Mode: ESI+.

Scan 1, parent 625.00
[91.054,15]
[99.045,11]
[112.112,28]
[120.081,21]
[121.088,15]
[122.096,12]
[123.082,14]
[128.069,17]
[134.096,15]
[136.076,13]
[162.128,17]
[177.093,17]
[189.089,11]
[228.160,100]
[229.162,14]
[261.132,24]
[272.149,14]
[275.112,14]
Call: Likely inorganic or metal-containing ion. This scan alone may not settle the call. (p = 0.78). Observed at 2.7 min.

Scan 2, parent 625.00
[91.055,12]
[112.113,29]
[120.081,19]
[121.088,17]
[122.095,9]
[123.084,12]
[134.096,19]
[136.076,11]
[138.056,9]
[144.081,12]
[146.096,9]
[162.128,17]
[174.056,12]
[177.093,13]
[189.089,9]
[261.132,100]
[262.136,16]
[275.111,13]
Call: Likely inorganic or metal-containing ion. This scan alone may not settle the call. (p = 0.78). Observed at 2.8 min.

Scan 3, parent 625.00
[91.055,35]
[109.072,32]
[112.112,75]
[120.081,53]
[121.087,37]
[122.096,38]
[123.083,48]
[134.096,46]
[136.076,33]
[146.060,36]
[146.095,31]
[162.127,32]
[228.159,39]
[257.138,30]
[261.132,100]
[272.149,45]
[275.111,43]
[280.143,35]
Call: Likely inorganic or metal-containing ion. This scan alone may not settle the call. (p = 0.78). Observed at 2.7 min.

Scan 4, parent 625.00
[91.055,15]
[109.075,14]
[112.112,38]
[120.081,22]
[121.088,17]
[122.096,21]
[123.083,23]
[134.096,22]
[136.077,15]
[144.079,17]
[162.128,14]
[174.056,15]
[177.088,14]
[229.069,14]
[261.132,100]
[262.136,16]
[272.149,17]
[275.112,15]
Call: Likely inorganic or metal-containing ion. This scan alone may not settle the call. (p = 0.78). Observed at 2.7 min.

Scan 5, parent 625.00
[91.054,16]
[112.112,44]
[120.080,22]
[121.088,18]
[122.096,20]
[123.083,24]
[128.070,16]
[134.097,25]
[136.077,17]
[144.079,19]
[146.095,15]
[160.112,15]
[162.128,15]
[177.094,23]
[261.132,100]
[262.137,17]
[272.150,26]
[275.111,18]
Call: Likely inorganic or metal-containing ion. This scan alone may not settle the call. (p = 0.78). Observed at 2.7 min.

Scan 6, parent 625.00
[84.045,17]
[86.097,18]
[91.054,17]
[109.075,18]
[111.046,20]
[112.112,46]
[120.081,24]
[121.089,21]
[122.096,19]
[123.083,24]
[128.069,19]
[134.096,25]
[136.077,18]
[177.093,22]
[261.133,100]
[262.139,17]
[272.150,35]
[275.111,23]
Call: Likely inorganic or metal-containing ion. This scan alone may not settle the call. (p = 0.78). Observed at 2.7 min.

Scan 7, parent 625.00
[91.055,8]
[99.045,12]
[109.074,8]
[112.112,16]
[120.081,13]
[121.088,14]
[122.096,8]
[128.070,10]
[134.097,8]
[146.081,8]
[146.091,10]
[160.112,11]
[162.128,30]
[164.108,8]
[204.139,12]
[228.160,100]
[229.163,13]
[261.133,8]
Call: Likely inorganic or metal-containing ion. This scan alone may not settle the call. (p = 0.78). Observed at 2.7 min.

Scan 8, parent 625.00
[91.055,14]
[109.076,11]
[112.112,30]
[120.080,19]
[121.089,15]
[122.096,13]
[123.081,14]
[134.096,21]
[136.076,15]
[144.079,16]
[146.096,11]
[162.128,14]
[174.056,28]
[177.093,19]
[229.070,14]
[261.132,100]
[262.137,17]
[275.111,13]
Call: Likely inorganic or metal-containing ion. This scan alone may not settle the call. (p = 0.78). Observed at 2.8 min.

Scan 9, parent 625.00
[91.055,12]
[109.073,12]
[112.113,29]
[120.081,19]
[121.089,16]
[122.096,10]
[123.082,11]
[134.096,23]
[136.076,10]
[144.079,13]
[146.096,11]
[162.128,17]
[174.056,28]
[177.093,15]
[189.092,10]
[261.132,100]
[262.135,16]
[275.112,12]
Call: Likely inorganic or metal-containing ion. This scan alone may not settle the call. (p = 0.78). Observed at 2.8 min.

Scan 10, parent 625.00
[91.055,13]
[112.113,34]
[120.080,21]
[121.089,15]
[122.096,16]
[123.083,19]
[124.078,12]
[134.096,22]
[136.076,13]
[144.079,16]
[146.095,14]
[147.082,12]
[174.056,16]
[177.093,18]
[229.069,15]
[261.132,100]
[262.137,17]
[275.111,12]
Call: Likely inorganic or metal-containing ion. This scan alone may not settle the call. (p = 0.78). Observed at 2.7 min.

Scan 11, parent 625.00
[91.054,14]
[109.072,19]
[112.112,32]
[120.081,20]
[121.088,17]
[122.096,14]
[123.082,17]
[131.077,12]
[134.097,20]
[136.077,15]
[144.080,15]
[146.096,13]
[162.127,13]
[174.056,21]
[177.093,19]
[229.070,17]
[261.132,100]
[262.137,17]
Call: Likely inorganic or metal-containing ion. This scan alone may not settle the call. (p = 0.78). Observed at 2.7 min.

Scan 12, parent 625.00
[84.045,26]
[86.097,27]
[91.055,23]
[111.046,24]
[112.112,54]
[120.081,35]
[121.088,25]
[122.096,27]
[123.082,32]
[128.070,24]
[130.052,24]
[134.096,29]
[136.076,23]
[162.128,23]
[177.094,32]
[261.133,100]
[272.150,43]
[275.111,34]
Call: Likely inorganic or metal-containing ion. This scan alone may not settle the call. (p = 0.78). Observed at 2.7 min.

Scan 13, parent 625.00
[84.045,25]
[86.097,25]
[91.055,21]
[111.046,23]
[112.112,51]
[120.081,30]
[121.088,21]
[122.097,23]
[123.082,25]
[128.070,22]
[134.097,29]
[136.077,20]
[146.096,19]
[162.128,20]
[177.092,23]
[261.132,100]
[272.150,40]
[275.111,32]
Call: Likely inorganic or metal-containing ion. This scan alone may not settle the call. (p = 0.78). Observed at 2.7 min.

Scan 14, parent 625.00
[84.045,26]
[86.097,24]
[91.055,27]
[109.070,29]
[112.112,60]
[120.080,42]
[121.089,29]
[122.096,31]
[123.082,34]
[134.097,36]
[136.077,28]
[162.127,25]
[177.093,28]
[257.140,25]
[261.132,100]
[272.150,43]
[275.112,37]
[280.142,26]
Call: Likely inorganic or metal-containing ion. This scan alone may not settle the call. (p = 0.78). Observed at 2.7 min.

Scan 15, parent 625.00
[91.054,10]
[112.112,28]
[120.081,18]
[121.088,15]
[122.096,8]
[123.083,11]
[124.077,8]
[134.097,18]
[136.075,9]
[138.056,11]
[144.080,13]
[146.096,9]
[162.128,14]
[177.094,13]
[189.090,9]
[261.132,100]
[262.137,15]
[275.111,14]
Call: Likely inorganic or metal-containing ion. This scan alone may not settle the call. (p = 0.78). Observed at 2.8 min.

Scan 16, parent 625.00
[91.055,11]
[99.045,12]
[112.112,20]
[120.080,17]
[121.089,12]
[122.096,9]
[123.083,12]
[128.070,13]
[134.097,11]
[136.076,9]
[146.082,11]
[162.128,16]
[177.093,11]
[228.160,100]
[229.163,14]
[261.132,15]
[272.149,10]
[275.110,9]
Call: Likely inorganic or metal-containing ion. This scan alone may not settle the call. (p = 0.78). Observed at 2.7 min.

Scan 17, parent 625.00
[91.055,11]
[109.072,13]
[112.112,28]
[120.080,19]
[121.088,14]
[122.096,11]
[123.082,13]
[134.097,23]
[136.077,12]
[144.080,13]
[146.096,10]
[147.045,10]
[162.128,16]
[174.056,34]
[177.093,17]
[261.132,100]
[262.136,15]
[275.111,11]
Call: Likely inorganic or metal-containing ion. This scan alone may not settle the call. (p = 0.78). Observed at 2.8 min.

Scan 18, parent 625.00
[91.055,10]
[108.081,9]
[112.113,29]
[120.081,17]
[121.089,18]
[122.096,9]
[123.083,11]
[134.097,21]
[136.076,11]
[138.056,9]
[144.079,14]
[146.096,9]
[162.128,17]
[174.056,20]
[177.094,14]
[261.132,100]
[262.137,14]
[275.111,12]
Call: Likely inorganic or metal-containing ion. This scan alone may not settle the call. (p = 0.78). Observed at 2.8 min.

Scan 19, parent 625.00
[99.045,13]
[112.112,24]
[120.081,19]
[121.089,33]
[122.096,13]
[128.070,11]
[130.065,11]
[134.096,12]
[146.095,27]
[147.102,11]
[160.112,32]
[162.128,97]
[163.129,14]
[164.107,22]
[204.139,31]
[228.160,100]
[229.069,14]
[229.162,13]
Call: Likely inorganic or metal-containing ion. This scan alone may not settle the call. (p = 0.78). Observed at 2.7 min.

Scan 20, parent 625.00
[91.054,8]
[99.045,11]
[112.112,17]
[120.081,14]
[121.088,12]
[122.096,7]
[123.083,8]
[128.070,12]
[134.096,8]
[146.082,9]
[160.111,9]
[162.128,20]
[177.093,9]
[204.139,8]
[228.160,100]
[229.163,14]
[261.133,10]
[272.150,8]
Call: Likely inorganic or metal-containing ion. This scan alone may not settle the call. (p = 0.78). Observed at 2.7 min.

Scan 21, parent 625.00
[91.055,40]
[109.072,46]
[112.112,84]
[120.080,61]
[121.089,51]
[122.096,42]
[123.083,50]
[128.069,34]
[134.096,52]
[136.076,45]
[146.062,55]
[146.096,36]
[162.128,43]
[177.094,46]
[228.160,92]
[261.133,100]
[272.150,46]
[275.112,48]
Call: Likely inorganic or metal-containing ion. This scan alone may not settle the call. (p = 0.78). Observed at 2.7 min.

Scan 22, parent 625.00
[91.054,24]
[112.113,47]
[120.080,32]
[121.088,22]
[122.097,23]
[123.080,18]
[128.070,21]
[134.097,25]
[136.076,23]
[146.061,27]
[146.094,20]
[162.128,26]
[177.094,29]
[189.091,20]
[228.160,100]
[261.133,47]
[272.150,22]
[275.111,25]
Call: Likely inorganic or metal-containing ion. This scan alone may not settle the call. (p = 0.78). Observed at 2.7 min.

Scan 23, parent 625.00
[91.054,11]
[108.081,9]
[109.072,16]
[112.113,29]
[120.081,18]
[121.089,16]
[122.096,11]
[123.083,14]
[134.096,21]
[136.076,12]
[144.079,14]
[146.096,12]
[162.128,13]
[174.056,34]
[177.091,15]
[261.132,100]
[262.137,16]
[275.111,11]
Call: Likely inorganic or metal-containing ion. This scan alone may not settle the call. (p = 0.78). Observed at 2.8 min.

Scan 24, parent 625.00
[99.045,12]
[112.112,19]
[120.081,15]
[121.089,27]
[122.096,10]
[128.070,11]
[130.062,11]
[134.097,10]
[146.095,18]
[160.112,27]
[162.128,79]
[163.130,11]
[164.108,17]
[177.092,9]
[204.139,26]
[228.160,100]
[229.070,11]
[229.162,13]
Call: Likely inorganic or metal-containing ion. This scan alone may not settle the call. (p = 0.78). Observed at 2.7 min.

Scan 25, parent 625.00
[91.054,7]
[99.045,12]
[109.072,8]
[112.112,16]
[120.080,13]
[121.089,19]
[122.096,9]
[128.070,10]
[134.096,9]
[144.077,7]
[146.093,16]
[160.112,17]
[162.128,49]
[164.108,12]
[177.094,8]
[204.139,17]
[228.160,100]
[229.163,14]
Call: Likely inorganic or metal-containing ion. This scan alone may not settle the call. (p = 0.78). Observed at 2.7 min.

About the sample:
Source given for the study: cover crops
Sample: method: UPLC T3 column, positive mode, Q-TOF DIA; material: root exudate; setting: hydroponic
Project: CoverCrop RootExudates LCMS/MS DIA
